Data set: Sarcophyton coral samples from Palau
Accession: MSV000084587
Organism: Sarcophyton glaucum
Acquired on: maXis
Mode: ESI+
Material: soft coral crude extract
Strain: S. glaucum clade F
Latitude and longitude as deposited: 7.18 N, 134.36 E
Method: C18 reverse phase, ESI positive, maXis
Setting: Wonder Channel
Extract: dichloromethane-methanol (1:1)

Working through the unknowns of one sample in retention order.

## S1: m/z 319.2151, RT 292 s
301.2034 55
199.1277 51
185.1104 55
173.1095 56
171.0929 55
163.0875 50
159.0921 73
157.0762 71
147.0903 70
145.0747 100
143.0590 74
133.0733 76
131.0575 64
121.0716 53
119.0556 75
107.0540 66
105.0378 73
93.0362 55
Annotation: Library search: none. No formula scored well. Losses from the precursor: H2O to 301.2034. By mass alone: 157.0762 C10H9N2+.

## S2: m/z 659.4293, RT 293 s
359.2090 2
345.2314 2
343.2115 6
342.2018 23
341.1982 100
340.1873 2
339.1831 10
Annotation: Ion formula probably C40H60NaO6+. Another ion of the same compound would help confirm this.

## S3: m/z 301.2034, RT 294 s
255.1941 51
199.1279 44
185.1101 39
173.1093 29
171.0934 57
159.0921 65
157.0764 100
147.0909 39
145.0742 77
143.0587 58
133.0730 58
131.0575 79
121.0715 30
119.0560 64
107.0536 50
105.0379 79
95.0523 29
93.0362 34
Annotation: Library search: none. No formula scored well. By mass alone: 157.0764 C10H9N2+.

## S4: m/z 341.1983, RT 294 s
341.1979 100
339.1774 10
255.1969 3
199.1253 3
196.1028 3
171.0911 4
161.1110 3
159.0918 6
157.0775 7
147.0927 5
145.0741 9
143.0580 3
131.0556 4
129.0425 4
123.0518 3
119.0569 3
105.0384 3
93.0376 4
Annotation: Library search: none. No formula scored well. Losses from the precursor: C3H2O3 to 255.1969. By mass alone: 171.0911 C11H11N2+.

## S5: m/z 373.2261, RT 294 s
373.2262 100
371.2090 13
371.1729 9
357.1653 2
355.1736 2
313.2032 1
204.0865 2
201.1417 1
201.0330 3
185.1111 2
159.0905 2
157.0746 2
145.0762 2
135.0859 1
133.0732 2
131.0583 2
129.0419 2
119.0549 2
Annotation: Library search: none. No formula scored well. Losses from the precursor: C2H4O2 to 313.2032. By mass alone: 145.0762 C9H9N2+.

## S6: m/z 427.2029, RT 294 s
427.2029 67 C24H28FN2O4+ precursor
385.1907 2
371.2092 3
369.1904 5
368.1813 19
367.1788 100 C22H25NO4+•
239.1613 2
211.1269 3
203.0845 3
185.1091 2
183.0958 3
173.0734 2
171.0951 2
159.0914 2
145.0745 2
107.0527 2
105.0377 2
93.0361 2
Annotation: C24H28FN2O4+; most likely C24H27FN2O4 as [M+H]+. No structure assigned. A better scan would help confirm this.

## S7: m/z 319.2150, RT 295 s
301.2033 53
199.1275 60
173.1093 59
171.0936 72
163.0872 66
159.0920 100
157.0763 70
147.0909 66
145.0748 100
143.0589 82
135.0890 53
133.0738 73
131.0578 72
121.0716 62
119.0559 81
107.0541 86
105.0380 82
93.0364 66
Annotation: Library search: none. No formula scored well. Losses from the precursor: H2O to 301.2033. By mass alone: 157.0763 C10H9N2+.

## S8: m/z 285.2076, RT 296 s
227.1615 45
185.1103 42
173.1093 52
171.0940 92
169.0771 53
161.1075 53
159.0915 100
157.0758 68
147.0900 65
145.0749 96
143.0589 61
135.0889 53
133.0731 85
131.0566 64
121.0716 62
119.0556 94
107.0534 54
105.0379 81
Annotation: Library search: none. No formula scored well. By mass alone: 161.1075 C10H13N2+, 157.0758 C10H9N2+.
